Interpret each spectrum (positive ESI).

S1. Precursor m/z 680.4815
495.267 / 2 | 551.330 / 8 [C34H48O4P+] | 607.393 / 28 [C38H56O4P+ (loss of C4H11N)] | 608.396 / 8 | 663.458 / 100 [C42H64O4P+ (loss of NH3)] | 664.460 / 45
Interpretation: [M+NH4]+ of C42H63O4P; best candidate, uncertain: Tris(2,4-di-tert-butylphenyl)phosphate, CC(C)(C)c1ccc(OP(=O)(Oc2ccc(C(C)(C)C)cc2C(C)(C)C)Oc2ccc(C(C)(C)C)cc2C(C)(C)C)c(C(C)(C)C)c1. Estimated probability 0.67. RT 1168 s.
Ranked candidates for C42H63O4P [M+NH4]+: Tris(2,4-di-tert-butylphenyl)phosphate, CC(C)(C)c1ccc(OP(=O)(Oc2ccc(C(C)(C)C)cc2C(C)(C)C)Oc2ccc(C(C)(C)C)cc2C(C)(C)C)c(C(C)(C)C)c1, p=67% | not listed, p=33%

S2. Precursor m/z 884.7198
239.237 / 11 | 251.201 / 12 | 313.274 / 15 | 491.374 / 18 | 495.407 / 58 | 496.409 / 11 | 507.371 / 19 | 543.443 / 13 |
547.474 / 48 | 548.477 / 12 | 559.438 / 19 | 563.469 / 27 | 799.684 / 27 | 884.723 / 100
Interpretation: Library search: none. No confident formula. RT 1168 s.

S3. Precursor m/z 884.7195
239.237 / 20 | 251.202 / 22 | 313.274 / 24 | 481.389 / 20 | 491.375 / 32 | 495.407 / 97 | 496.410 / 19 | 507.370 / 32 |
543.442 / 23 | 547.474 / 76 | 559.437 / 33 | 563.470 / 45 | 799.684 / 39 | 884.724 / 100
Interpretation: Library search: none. No confident formula. RT 1169 s.

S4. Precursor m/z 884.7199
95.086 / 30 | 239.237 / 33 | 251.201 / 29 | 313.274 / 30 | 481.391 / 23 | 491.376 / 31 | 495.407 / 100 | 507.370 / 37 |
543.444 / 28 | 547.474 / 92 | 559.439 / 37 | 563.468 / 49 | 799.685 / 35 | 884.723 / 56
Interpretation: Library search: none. No confident formula. By mass alone: 95.086 C7H11+. RT 1169 s.

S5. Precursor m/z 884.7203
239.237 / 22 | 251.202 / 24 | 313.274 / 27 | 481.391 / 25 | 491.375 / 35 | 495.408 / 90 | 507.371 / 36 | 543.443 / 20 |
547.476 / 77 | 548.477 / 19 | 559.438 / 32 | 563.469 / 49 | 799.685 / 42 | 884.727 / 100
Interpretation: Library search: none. No confident formula. RT 1170 s.

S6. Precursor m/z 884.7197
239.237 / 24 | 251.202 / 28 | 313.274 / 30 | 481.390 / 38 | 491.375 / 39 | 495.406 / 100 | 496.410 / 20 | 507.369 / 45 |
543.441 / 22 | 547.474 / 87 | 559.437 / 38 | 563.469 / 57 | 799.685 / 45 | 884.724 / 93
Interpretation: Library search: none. No confident formula. RT 1171 s.

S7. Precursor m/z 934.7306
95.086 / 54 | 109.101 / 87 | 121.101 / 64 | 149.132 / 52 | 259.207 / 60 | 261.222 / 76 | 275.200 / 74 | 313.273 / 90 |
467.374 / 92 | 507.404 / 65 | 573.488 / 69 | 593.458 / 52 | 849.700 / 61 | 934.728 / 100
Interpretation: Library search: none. No confident formula. By mass alone: 109.101 C8H13+, 95.086 C7H11+. RT 1176 s.

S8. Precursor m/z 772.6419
109.102 / 4 [C8H13+] | 121.101 / 4 | 161.133 / 5 [C12H17+] | 191.180 / 7 [C14H23+] | 203.181 / 8 [C15H23+] | 205.195 / 4 | 229.197 / 4 [C17H25+] | 325.288 / 16 [C24H37+] |
397.382 / 5 [C29H49+] | 407.368 / 20 [C30H47+] | 408.370 / 4 | 423.360 / 4 [C30H47O+] | 441.374 / 100 [C30H49O2+] | 442.376 / 19
Interpretation: Tentative composition C48H86NO6+. This ion alone may not settle the call. Estimated probability 0.51. RT 1177 s.

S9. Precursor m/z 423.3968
95.087 / 22 [C7H11+] | 109.101 / 27 [C8H13+] | 121.100 / 17 | 123.115 / 20 [C9H15+] | 135.117 / 22 [C10H15+] | 149.136 / 38 | 163.147 / 31 [C12H19+] | 177.168 / 23 |
191.179 / 37 [C14H23+] | 203.178 / 26 [C15H23+] | 205.195 / 19 [C15H25+] | 217.197 / 29 [C16H25+] | 233.228 / 17 [C17H29+] | 423.395 / 100 [C31H51+ precursor]
Interpretation: Tentative composition C31H51+. This scan alone may not settle the call. Estimated probability 0.80. RT 1178 s.

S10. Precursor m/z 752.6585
85.103 / 22 [C6H13+] | 97.102 / 23 [C7H13+] | 99.118 / 25 [C7H15+] | 113.133 / 22 [C8H17+] | 117.091 / 51 [C6H13O2+] | 127.150 / 20 | 141.164 / 20 [C10H21+] | 175.133 / 35 [C9H19O3+] |
197.225 / 17 [C14H29+] | 253.289 / 59 [C18H37+] | 311.331 / 94 [C21H43O+] | 369.372 / 87 [C24H49O2+] | 735.629 / 20 [C42H87O9+ (loss of NH3)] | 752.662 / 100 [C42H90NO9+ precursor]
Interpretation: Likely formula C42H86O9 ([M+NH4]+, ion C42H90NO9+). Class: Organooxygen compounds. Estimated probability 0.84. RT 1180 s.

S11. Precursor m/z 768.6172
95.088 / 27 | 163.147 / 22 [C12H19+] | 171.137 / 100 [C10H19O2+] | 177.164 / 36 [C13H21+] | 191.180 / 36 [C14H23+] | 203.180 / 35 [C15H23+] | 205.195 / 35 [C15H25+] | 217.194 / 37 |
267.196 / 22 [C16H27O3+] | 269.174 / 57 | 409.382 / 82 | 439.304 / 46 | 467.408 / 21 | 523.472 / 26
Interpretation: Tentative composition C46H83NNaO6+. This ion alone may not settle the call. Estimated probability 0.77. RT 1181 s.

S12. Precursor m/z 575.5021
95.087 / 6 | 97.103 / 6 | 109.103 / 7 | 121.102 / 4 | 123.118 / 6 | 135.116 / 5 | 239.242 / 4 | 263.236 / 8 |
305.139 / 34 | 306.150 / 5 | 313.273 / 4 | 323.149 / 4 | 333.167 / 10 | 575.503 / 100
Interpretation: Tentative composition C37H67O4+. This scan alone may not settle the call. RT 1184 s.

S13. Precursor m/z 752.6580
85.102 / 15 [C6H13+] | 113.133 / 13 [C8H17+] | 117.091 / 27 [C6H13O2+] | 141.165 / 12 [C10H21+] | 155.181 / 15 [C11H23+] | 169.195 / 13 [C12H25+] | 175.134 / 17 [C9H19O3+] | 183.211 / 11 [C13H27+] |
253.290 / 40 [C18H37+] | 311.331 / 59 [C21H43O+] | 369.375 / 69 [C24H49O2+] | 427.416 / 12 | 735.637 / 25 [C42H87O9+ (loss of NH3)] | 752.663 / 100 [C42H90NO9+ precursor]
Interpretation: Likely formula C42H86O9 ([M+NH4]+, ion C42H90NO9+). Class: Organooxygen compounds. Estimated probability 0.85. RT 1185 s.

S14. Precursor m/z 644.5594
95.086 / 5 [C7H11+] | 135.116 / 4 | 149.133 / 5 [C11H17+] | 191.180 / 65 [C14H23+] | 192.184 / 6 | 195.138 / 6 [C12H19O2+] | 203.180 / 6 [C15H23+] | 205.195 / 5 [C15H25+] |
207.139 / 8 [C13H19O2+] | 209.154 / 17 [C13H21O2+] | 217.195 / 5 [C16H25+] | 247.170 / 4 | 399.327 / 100 [C27H43O2+] | 400.329 / 16
Interpretation: Likely formula C41H70O4 ([M+NH4]+, ion C41H74NO4+). Estimated probability 0.83. RT 1186 s.

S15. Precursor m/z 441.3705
95.086 / 15 [C7H11+] | 135.119 / 11 | 149.131 / 15 [C11H17+] | 191.180 / 17 [C14H23+] | 201.164 / 12 [C15H21+] | 203.184 / 14 | 205.195 / 19 [C15H25+] | 217.194 / 10 [C16H25+] |
325.288 / 9 [C24H37+] | 407.365 / 17 | 423.364 / 14 [C30H47O+ (loss of H2O)] | 423.392 / 13 | 425.379 / 29 | 441.374 / 100 [C30H49O2+ precursor]
Interpretation: Ion formula C30H49O2+; adduct and structure open. Estimated probability 0.98. RT 1192 s.

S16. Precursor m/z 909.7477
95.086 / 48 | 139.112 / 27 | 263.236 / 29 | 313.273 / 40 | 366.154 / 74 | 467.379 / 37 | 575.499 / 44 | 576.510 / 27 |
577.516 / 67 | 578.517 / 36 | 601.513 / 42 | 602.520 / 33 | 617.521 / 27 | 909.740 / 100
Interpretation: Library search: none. No confident formula. RT 1194 s.

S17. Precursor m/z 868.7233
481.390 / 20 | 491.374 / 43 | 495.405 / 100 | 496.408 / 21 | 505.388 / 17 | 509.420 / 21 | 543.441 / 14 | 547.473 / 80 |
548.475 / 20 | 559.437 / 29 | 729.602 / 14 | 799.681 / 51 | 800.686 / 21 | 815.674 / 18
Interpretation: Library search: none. No confident formula. RT 1195 s.

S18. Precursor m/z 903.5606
492.258 / 1 | 519.242 / 1 | 520.246 / 6 | 521.248 / 1 | 548.274 / 1 | 575.262 / 3 [C35H35N4O4+] | 576.268 / 1 | 593.277 / 1 [C35H37N4O5+] |
605.278 / 1 [C36H37N4O5+] | 606.283 / 11 [C38H40NO6+] | 607.290 / 2 [C36H39N4O5+] | 635.280 / 1 | 886.557 / 2 | 903.564 / 100 [C55H75N4O7+ precursor]
Interpretation: Tentative composition C55H75N4O7+. The call may need more than this one scan. Estimated probability 0.54. RT 1196 s.

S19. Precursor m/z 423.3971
95.086 / 29 [C7H11+] | 109.101 / 19 [C8H13+] | 123.117 / 17 [C9H15+] | 135.118 / 16 | 149.134 / 33 | 163.150 / 36 [C12H19+] | 177.164 / 25 [C13H21+] | 191.179 / 45 [C14H23+] |
203.180 / 32 [C15H23+] | 205.196 / 19 [C15H25+] | 217.194 / 23 [C16H25+] | 219.210 / 31 [C16H27+] | 245.226 / 19 [C18H29+] | 423.400 / 100 [C31H51+ precursor]
Interpretation: Tentative composition C31H51+. Estimated probability 0.80. RT 1197 s.

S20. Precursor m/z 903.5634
460.231 / 2 | 492.255 / 2 [C33H34NO3+] | 505.223 / 1 | 519.240 / 3 | 520.249 / 11 | 521.251 / 1 | 548.281 / 2 | 575.266 / 4 [C35H35N4O4+] |
593.280 / 1 [C35H37N4O5+] | 605.277 / 2 [C36H37N4O5+] | 606.286 / 16 [C38H40NO6+] | 607.289 / 4 | 886.557 / 2 | 903.568 / 100 [C55H75N4O7+ precursor]
Interpretation: Tentative composition C55H75N4O7+. The call may need more than this one scan. Estimated probability 0.54. RT 1199 s.

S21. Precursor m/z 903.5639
492.252 / 1 | 519.240 / 2 | 520.246 / 7 | 521.255 / 1 | 548.279 / 1 | 575.265 / 3 [C35H35N4O4+] | 576.273 / 1 | 593.282 / 1 |
605.277 / 1 [C36H37N4O5+] | 606.287 / 12 [C38H40NO6+] | 607.290 / 3 | 635.289 / 1 [C37H39N4O6+] | 886.560 / 1 | 903.569 / 100 [C55H75N4O7+ precursor]
Interpretation: Tentative composition C55H75N4O7+. The call may need more than this one scan. Estimated probability 0.64. RT 1200 s.

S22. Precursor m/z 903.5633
515.242 / 1 | 519.241 / 2 | 520.247 / 5 | 521.252 / 1 | 548.278 / 1 | 575.266 / 3 [C35H35N4O4+] | 576.272 / 1 | 593.275 / 1 [C35H37N4O5+] |
605.277 / 1 [C36H37N4O5+] | 606.285 / 10 [C38H40NO6+] | 607.289 / 3 | 885.548 / 1 [C55H73N4O6+ (loss of H2O)] | 886.565 / 1 | 903.569 / 100 [C55H75N4O7+ precursor]
Interpretation: Tentative composition C55H75N4O7+. The call may need more than this one scan. Estimated probability 0.56. RT 1200 s.

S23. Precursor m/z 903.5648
515.241 / 1 | 519.241 / 1 | 520.248 / 4 | 521.251 / 1 | 548.277 / 1 | 575.266 / 3 [C35H35N4O4+] | 593.280 / 1 [C35H37N4O5+] | 605.282 / 1 |
606.285 / 11 [C38H40NO6+] | 607.286 / 2 | 635.291 / 1 [C37H39N4O6+] | 885.556 / 1 [C55H73N4O6+ (loss of H2O)] | 886.563 / 2 | 903.569 / 100 [C55H75N4O7+ precursor]
Interpretation: Tentative composition C55H75N4O7+. The call may need more than this one scan. Estimated probability 0.53. RT 1201 s.

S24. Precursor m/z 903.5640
492.253 / 1 | 515.244 / 1 | 519.238 / 2 | 520.249 / 6 | 521.247 / 1 | 548.280 / 1 | 575.268 / 3 | 593.275 / 1 [C35H37N4O5+] |
605.274 / 1 [C36H37N4O5+] | 606.285 / 10 [C38H40NO6+] | 607.292 / 2 [C36H39N4O5+] | 885.556 / 1 [C55H73N4O6+ (loss of H2O)] | 886.560 / 2 | 903.571 / 100 [C55H75N4O7+ precursor]
Interpretation: Tentative composition C55H75N4O7+. The call may need more than this one scan. Estimated probability 0.58. RT 1201 s.

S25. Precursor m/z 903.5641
515.247 / 1 | 519.238 / 2 | 520.248 / 5 | 521.252 / 1 | 548.280 / 1 | 575.266 / 3 [C35H35N4O4+] | 593.277 / 1 [C35H37N4O5+] | 605.273 / 1 [C36H37N4O5+] |
606.286 / 11 [C38H40NO6+] | 607.287 / 3 | 635.288 / 1 [C37H39N4O6+] | 885.558 / 1 [C55H73N4O6+ (loss of H2O)] | 886.563 / 1 | 903.570 / 100 [C55H75N4O7+ precursor]
Interpretation: Tentative composition C55H75N4O7+. The call may need more than this one scan. Estimated probability 0.57. RT 1202 s.

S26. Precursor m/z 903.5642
492.253 / 1 | 515.244 / 1 | 519.240 / 1 | 520.250 / 6 [C34H34NO4+] | 521.248 / 1 | 548.280 / 1 | 575.267 / 3 | 593.275 / 1 [C35H37N4O5+] |
605.275 / 1 [C36H37N4O5+] | 606.285 / 10 [C38H40NO6+] | 607.287 / 3 | 885.551 / 1 [C55H73N4O6+ (loss of H2O)] | 886.564 / 1 | 903.570 / 100 [C55H75N4O7+ precursor]
Interpretation: Tentative composition C55H75N4O7+. The call may need more than this one scan. Estimated probability 0.55. RT 1202 s.

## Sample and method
Species: Euphorbia cyparissias
Instrument: Maxis II q-TOF
Preparation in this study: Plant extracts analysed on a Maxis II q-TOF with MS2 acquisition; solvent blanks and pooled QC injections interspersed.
Project: Various plant parts
Keywords: Euphorbia, LC-MS
